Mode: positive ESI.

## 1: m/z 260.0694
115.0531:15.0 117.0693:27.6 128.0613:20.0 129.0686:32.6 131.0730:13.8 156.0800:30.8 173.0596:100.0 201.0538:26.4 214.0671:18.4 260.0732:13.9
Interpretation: Likely metal adduct ion. Confidence 0.52. Retention 6.5 min.

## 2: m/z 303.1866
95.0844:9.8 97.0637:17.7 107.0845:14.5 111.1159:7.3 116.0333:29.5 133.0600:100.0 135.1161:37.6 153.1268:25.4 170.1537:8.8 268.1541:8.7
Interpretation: Ion C14H27N2O5+, likely [M+H]+ of C14H26N2O5; structure open. This scan alone may not settle the call. Confidence 0.78. Retention 6.5 min.
Peaks: 268.1541: C14H22NO4+ loss of H2O + NH3; 170.1537: C10H20NO+; 153.1268: C10H17O+; 135.1161: C10H15+; 133.0600: C4H9N2O3+; 116.0333: C4H6NO3+; 111.1159: C8H15+; 107.0845: C8H11+; 97.0637: C6H9O+; 95.0844: C7H11+

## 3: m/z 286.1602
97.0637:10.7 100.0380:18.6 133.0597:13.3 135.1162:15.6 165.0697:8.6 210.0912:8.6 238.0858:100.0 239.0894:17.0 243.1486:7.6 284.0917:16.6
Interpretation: Tentative composition C21H20N+. This scan alone may not settle the call. Some main peaks are unassigned, so the spectrum may be mixed. Retention 6.5 min.

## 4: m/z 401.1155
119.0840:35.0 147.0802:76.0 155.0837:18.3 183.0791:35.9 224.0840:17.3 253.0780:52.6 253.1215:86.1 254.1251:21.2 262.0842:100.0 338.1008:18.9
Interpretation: Candidate ion formulas, none certain: C20H21N2O5S+ 0.20. Retention 6.5 min.

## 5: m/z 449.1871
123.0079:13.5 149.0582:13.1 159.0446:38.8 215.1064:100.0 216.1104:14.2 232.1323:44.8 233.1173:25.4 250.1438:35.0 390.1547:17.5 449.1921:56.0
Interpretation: Tentatively CC(=O)NC1CC(=O)OC1C(O)C(=O)NC(CC(C)C)C1Cc2cccc(O)c2C(=O)O1 or a related isomer (C22H28N2O8, [M+H]+). Confidence 0.52. Retention 6.6 min.
Peaks: 449.1921: precursor; 390.1547: C20H24NO7+ loss of C2H5NO; 250.1438: C14H20NO3+; 233.1173: C14H17O3+; 232.1323: C14H18NO2+; 215.1064: C14H15O2+; 159.0446: C10H7O2+; 149.0582: C9H9O2+
Structure candidates for C22H28N2O8 [M+H]+, most likely first: CC(=O)NC1CC(=O)OC1C(O)C(=O)NC(CC(C)C)C1Cc2cccc(O)c2C(=O)O1: 0.42; none of these: 0.58

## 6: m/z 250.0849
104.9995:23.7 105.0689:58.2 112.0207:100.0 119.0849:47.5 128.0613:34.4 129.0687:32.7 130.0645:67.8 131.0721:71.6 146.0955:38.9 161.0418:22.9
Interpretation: Tentative composition C13H16NO2S+. This scan alone may not settle the call. Confidence 0.64. Retention 6.7 min.
Peaks: 161.0418: C10H9S+ loss of C3H7NO2; 146.0955: C10H12N+; 130.0645: C9H8N+; 129.0687: C10H9+; 119.0849: C9H11+; 112.0207: C5H6NS+; 105.0689: C8H9+; 104.9995: C3H5O2S+

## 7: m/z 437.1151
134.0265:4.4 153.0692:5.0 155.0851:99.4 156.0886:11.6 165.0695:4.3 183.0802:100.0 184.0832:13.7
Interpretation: Candidate ion formulas, none certain: C21H22N2NaO5S+ 0.18. Retention 6.8 min.

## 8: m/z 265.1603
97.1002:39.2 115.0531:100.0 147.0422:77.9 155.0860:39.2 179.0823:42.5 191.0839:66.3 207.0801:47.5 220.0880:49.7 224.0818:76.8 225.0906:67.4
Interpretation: Low-mass fragments fit 97.1002 C7H13+. Retention 7.0 min.

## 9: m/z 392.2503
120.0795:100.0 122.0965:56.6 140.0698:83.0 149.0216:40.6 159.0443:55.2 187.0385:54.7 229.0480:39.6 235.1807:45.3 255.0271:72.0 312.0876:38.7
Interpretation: Ion C21H34N3O4+, likely [M+H]+ of C21H33N3O4; structure open. This scan alone may not settle the call. Confidence 0.85. Retention 7.0 min.
Peaks: 235.1807: C14H23N2O+; 187.0385: C11H7O3+; 159.0443: C10H7O2+; 149.0216: C8H5O3+; 140.0698: C7H10NO2+; 122.0965: C8H12N+; 120.0795: C8H10N+
Structure candidates for C21H33N3O4 [M+H]+, most likely first: Phe-Leu-Ile, CCC(C)C(NC(=O)C(CC(C)C)NC(=O)C(N)Cc1ccccc1)C(=O)O: 0.05; Phe-Leu-Leu, CC(C)CC(NC(=O)C(CC(C)C)NC(=O)C(N)Cc1ccccc1)C(=O)O: 0.04; Phe-Ile-Ile, CCC(C)C(NC(=O)C(NC(=O)C(N)Cc1ccccc1)C(C)CC)C(=O)O: 0.03; none of these: 0.88

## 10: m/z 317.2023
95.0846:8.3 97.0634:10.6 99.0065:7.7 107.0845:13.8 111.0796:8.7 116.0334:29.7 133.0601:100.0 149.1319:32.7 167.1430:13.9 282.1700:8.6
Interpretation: Ion C15H29N2O5+, likely [M+H]+ of C15H28N2O5; structure open. This ion alone may not settle the call. Confidence 0.85. Retention 7.0 min.
Peaks: 282.1700: C15H24NO4+ loss of H2O + NH3; 167.1430: C11H19O+; 149.1319: C11H17+; 133.0601: C4H9N2O3+; 116.0334: C4H6NO3+; 111.0796: C7H11O+; 107.0845: C8H11+; 99.0065: C4H3O3+; 97.0634: C6H9O+; 95.0846: C7H11+

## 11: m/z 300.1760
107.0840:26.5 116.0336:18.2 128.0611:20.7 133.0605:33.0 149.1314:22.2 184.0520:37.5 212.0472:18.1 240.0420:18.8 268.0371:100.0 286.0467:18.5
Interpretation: Not annotated. Retention 7.0 min.

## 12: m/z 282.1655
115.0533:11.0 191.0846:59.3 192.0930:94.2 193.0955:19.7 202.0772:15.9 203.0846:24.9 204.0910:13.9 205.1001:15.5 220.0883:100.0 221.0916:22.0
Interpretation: The ion is C13H25NNaO4+. This ion alone may not settle the call. Some main peaks are unassigned, so the spectrum may be mixed. Retention 7.0 min.

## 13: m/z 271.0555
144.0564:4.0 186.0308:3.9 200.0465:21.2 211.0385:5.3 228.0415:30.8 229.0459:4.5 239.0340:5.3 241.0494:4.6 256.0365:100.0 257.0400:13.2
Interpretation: Candidate ion formulas, none certain: C15H11O5+ 0.24. Retention 7.2 min.

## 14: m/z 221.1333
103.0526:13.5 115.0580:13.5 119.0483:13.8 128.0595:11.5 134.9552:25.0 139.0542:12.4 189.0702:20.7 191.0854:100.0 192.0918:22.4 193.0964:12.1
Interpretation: Candidate ion formulas, none certain: C17H17+ 0.27. Retention 7.3 min.

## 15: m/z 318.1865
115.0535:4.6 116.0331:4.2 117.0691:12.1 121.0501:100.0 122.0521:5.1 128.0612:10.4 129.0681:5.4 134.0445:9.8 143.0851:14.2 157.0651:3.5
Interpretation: Tentative composition C15H28NO6+. This scan alone may not settle the call. Confidence 0.75. Retention 7.4 min.
Peaks: 143.0851: C11H11+; 134.0445: C4H8NO4+; 129.0681: C10H9+; 121.0501: C4H9O4+; 117.0691: C9H9+; 116.0331: C4H6NO3+; 115.0535: C9H7+

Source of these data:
Source: Photorhabdus or Xenorhabdus
Instrument: impact
Preparation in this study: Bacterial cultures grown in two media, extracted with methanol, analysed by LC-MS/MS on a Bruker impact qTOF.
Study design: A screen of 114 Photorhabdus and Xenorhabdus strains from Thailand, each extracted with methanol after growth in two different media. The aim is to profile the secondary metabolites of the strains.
Sample: extract: methanol; material: bacterial culture extract; method: Bruker impact qTOF LC-MS/MS
Dataset: PhotoXeno Thai screen
